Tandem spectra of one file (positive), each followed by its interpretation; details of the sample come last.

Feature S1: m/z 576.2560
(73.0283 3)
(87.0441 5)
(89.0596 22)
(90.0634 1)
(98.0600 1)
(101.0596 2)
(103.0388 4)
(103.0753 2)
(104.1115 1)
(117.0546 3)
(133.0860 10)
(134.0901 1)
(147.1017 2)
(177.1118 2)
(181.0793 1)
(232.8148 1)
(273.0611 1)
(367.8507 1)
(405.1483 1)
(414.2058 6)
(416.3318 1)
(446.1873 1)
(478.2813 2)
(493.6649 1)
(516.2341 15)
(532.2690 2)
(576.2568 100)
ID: Mass differences fit C2H4O2 to 516.2341. Low-mass fragments fit 147.1017 C7H15O3+, 117.0546 C5H9O3+, 103.0753 C5H11O2+, 103.0388 C4H7O3+, 101.0596 C5H9O2+, 98.0600 C5H8NO+, 89.0596 C4H9O2+, 87.0441 C4H7O2+, 73.0283 C3H5O2+. Possible markers: 89.0596 (polyethylene glycol unit). Formula candidates: C26H43NO11P+ (89% of fragment height). Retention 6.8 min.

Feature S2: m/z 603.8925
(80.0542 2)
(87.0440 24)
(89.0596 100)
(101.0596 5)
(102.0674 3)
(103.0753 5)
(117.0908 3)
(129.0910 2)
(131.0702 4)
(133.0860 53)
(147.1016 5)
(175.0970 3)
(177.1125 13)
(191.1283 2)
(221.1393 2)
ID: Low-mass fragments fit 147.1016 C7H15O3+, 101.0596 C5H9O2+, 89.0596 C4H9O2+, 87.0440 C4H7O2+. Possible markers: 89.0596 (polyethylene glycol unit). Retention 6.8 min.

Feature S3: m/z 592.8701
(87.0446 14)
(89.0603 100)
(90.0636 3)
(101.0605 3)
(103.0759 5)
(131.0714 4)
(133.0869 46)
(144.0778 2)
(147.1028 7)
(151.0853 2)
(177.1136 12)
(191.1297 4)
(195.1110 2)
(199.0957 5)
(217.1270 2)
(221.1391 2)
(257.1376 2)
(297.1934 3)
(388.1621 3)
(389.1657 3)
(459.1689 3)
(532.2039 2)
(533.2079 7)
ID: Low-mass fragments fit 103.0759 C5H11O2+, 89.0603 C4H9O2+, 87.0446 C4H7O2+. Possible markers: 89.0603 (polyethylene glycol unit). Retention 6.8 min.

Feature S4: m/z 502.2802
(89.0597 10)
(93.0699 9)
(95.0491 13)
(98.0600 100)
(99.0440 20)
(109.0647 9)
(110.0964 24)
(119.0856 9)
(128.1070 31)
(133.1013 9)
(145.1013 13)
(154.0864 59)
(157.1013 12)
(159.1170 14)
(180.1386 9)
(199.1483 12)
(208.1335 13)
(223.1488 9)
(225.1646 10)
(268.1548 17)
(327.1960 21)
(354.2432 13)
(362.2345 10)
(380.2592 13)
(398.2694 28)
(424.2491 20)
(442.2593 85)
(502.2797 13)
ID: [M+H-H2O]+ of C28H41NO8; a weak lead is CC(=O)OC(C)C=CC(=O)NC1CC(C)C(CC=C(C)C=CC2OC(CC=O)CC3(CO3)C2O)OC1C or something close to it. Retention 6.9 min.
Structure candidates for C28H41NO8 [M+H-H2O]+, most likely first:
Thailanstatin D, CC(=O)OC(C)C=CC(=O)NC1CC(C)C(CC=C(C)C=CC2CC3(CO3)CC(CC(=O)O)O2)OC1C, p=19%
CC(=O)OC(C)C=CC(=O)NC1CC(C)C(CC=C(C)C=CC2OC(CC=O)CC3(CO3)C2O)OC1C, p=7%
Spliceostatin D, C=C1CC(CC(=O)O)OC(C=CC(C)=CCC2OC(C)C(NC(=O)C=CC(C)OC(C)=O)CC2C)C1O, p=6%
none of these, p=68%
Fragment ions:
93.0699 C7H9+
95.0491 C6H7O+
98.0600 C5H8NO+
99.0440 C5H7O2+
109.0647 C7H9O+
110.0964 C7H12N+
119.0856 C9H11+
128.1070 C7H14NO+
145.1013 C11H13+
154.0864 C8H12NO2+
157.1013 C12H13+
159.1170 C12H15+
180.1386 C11H18NO+
199.1483 C15H19+
208.1335 C12H18NO2+
223.1488 C17H19+
225.1646 C17H21+
268.1548 C14H22NO4+
327.1960 C21H27O3+
354.2432 C23H32NO2+
380.2592 C25H34NO2+
398.2694 C25H36NO3+
424.2491 C26H34NO4+
442.2593 C26H36NO5+
502.2797 C28H40NO7+ (precursor)

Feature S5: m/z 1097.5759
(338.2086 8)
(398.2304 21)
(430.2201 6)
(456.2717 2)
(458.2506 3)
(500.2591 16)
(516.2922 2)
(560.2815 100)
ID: The ion is C56H86N2NaO18+. Another ion of the same compound would help confirm this. Some main peaks are unassigned, so the spectrum may be mixed. Retention 6.9 min.

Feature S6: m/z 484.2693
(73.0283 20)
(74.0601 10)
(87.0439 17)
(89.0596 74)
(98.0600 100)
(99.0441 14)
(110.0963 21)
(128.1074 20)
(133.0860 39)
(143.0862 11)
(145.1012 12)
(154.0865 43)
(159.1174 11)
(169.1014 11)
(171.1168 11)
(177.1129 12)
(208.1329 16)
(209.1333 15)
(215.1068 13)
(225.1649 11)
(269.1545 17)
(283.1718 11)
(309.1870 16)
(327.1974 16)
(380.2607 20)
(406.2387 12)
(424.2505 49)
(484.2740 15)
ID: C28H38NO6+; most likely C28H41NO8 as [M+H-2H2O]+. No structure assigned. Retention 6.9 min.
Fragment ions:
73.0283 C3H5O2+
74.0601 C3H8NO+
87.0439 C4H7O2+
98.0600 C5H8NO+
99.0441 C5H7O2+
110.0963 C7H12N+
128.1074 C7H14NO+
143.0862 C11H11+
145.1012 C11H13+
154.0865 C8H12NO2+
159.1174 C12H15+
169.1014 C13H13+
171.1168 C13H15+
208.1329 C12H18NO2+
209.1333 C16H17+
215.1068 C14H15O2+
269.1545 C18H21O2+
406.2387 C26H32NO3+
484.2740 C28H38NO6+ (precursor)

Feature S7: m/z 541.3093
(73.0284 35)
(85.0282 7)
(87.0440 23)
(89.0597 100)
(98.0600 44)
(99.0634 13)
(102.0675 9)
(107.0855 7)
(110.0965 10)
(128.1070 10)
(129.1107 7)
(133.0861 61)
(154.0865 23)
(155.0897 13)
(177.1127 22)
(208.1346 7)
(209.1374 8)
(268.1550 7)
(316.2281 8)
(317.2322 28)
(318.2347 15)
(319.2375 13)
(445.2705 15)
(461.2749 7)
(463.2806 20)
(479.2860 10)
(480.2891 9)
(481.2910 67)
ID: Low-mass fragments fit 154.0865 C8H12NO2+, 128.1070 C7H14NO+, 110.0965 C7H12N+, 107.0855 C8H11+, 98.0600 C5H8NO+, 89.0597 C4H9O2+, 87.0440 C4H7O2+, 85.0282 C4H5O2+, 73.0284 C3H5O2+. Possible markers: 89.0597 (polyethylene glycol unit). Retention 6.9 min.

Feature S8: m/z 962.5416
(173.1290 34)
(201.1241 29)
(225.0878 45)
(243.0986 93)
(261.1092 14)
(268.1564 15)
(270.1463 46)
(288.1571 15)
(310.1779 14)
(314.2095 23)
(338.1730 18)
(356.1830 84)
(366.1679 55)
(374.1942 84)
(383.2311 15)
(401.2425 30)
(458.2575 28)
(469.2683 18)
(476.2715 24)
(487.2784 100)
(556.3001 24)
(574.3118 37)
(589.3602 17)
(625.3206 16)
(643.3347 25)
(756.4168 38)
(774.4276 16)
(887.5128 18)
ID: Low-mass fragments fit 173.1290 C8H17N2O2+. Retention 6.9 min.

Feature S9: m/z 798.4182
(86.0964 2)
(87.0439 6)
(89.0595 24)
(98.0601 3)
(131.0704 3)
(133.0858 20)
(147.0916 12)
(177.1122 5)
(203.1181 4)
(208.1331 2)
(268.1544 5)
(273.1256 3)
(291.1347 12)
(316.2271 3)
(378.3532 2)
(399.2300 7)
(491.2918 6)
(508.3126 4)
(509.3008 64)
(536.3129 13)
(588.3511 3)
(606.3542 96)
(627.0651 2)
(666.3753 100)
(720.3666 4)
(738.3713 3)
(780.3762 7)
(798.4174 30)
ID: Mass differences fit C5H8O4 to 666.3753. Low-mass fragments fit 147.0916 C9H11N2+, 89.0595 C4H9O2+, 87.0439 C4H7O2+. Possible markers: 89.0595 (polyethylene glycol unit). Retention 6.9 min.

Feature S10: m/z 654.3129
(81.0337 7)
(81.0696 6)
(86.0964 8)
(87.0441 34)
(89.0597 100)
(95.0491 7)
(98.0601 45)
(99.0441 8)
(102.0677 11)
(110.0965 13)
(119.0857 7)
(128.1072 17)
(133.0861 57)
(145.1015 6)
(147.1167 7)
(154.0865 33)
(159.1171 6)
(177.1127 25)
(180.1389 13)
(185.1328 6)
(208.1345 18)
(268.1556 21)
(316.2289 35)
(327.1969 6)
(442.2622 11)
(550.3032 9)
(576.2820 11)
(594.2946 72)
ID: C33H44N5O9+; most likely C33H43N5O9 as [M+H]+. No structure assigned. A better scan would help confirm this. Retention 6.9 min.
Fragment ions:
81.0337 C5H5O+
81.0696 C6H9+
86.0964 C5H12N+
87.0441 C4H7O2+
95.0491 C6H7O+
98.0601 C5H8NO+
99.0441 C5H7O2+
110.0965 C7H12N+
119.0857 C9H11+
128.1072 C7H14NO+
145.1015 C11H13+
147.1167 C11H15+
154.0865 C8H12NO2+
159.1171 C12H15+
180.1389 C11H18NO+
185.1328 C14H17+
327.1969 C21H27O3+
576.2820 C31H38N5O6+

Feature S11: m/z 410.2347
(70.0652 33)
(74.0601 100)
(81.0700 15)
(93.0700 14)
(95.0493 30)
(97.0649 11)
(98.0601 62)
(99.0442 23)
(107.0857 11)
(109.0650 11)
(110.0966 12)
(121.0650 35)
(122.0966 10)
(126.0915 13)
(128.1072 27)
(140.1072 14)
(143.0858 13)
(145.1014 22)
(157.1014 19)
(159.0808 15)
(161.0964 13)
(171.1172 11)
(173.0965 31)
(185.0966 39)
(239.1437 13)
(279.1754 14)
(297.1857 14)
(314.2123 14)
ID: Low-mass fragments fit 171.1172 C13H15+, 157.1014 C12H13+, 145.1014 C11H13+, 143.0858 C11H11+, 140.1072 C8H14NO+, 128.1072 C7H14NO+, 126.0915 C7H12NO+, 122.0966 C8H12N+, 121.0650 C8H9O+, 110.0966 C7H12N+, 109.0650 C7H9O+, 107.0857 C8H11+, 99.0442 C5H7O2+, 98.0601 C5H8NO+, 97.0649 C6H9O+, 95.0493 C6H7O+, 93.0700 C7H9+, 81.0700 C6H9+, 74.0601 C3H8NO+, 70.0652 C4H8N+. Possible markers: 70.0652 (proline immonium). Formula candidates: C25H32NO4+ (100% of fragment height). Retention 6.9 min.

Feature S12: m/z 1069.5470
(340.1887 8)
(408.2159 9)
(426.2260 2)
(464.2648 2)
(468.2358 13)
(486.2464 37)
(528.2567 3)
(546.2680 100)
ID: The ion is C54H82N2NaO18+. Another ion of the same compound would help confirm this. Some main peaks are unassigned, so the spectrum may be mixed. Retention 6.9 min.

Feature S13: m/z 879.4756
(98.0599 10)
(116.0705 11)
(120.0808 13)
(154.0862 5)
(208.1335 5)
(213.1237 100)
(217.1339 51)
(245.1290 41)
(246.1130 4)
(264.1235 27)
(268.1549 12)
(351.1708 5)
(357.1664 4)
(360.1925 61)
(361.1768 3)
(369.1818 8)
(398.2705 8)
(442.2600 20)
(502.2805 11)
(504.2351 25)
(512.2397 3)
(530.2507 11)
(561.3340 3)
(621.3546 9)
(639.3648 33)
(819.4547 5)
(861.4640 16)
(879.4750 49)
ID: Mass differences fit H2O to 861.4640. Low-mass fragments fit 154.0862 C8H12NO2+, 120.0808 C8H10N+, 116.0705 C5H10NO2+, 98.0599 C5H8NO+. Retention 6.9 min.

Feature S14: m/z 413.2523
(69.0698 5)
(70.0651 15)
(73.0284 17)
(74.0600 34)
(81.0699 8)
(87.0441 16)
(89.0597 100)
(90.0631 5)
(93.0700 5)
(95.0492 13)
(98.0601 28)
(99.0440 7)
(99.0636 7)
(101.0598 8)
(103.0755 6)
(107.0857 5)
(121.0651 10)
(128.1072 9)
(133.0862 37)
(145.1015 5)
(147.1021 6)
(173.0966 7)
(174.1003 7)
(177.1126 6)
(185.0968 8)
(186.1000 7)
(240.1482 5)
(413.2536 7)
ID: Low-mass fragments fit 147.1021 C7H15O3+, 145.1015 C11H13+, 128.1072 C7H14NO+, 121.0651 C8H9O+, 107.0857 C8H11+, 103.0755 C5H11O2+, 101.0598 C5H9O2+, 99.0440 C5H7O2+, 98.0601 C5H8NO+, 95.0492 C6H7O+, 89.0597 C4H9O2+, 87.0441 C4H7O2+, 81.0699 C6H9+, 74.0600 C3H8NO+, 73.0284 C3H5O2+, 70.0651 C4H8N+. Possible markers: 89.0597 (polyethylene glycol unit). Retention 7.0 min.

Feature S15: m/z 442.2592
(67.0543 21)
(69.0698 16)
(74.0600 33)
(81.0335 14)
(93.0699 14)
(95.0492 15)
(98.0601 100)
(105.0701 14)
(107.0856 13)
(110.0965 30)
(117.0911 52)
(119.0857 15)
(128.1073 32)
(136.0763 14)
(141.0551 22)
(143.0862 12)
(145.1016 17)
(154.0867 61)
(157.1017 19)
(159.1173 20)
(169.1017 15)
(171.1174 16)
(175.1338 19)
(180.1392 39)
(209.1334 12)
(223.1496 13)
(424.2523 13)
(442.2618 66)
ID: Formula candidates: C26H36NO5+ (96% of fragment height); C19H41NO8P+ (96% of fragment height). Assuming C26H36NO5+: fragments: 209.1334 C16H17+, 180.1392 C11H18NO+, 175.1338 C9H19O3+, 171.1174 C13H15+, 169.1017 C13H13+, 159.1173 C12H15+, 157.1017 C12H13+, 154.0867 C8H12NO2+, 145.1016 C11H13+, 143.0862 C11H11+, 141.0551 C7H9O3+, 136.0763 C8H10NO+, 128.1073 C7H14NO+, 119.0857 C9H11+, 117.0911 C6H13O2+, 110.0965 C7H12N+, 107.0856 C8H11+, 105.0701 C8H9+, 98.0601 C5H8NO+, 95.0492 C6H7O+, 93.0699 C7H9+, 81.0335 C5H5O+, 74.0600 C3H8NO+, 69.0698 C5H9+, 67.0543 C5H7+. Retention 7.0 min.

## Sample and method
Source: Burkholderia
Acquired on: Orbitrap ID-X
Method: Orbitrap ID-X LC-MS/MS
Extract: XAD resin
Title: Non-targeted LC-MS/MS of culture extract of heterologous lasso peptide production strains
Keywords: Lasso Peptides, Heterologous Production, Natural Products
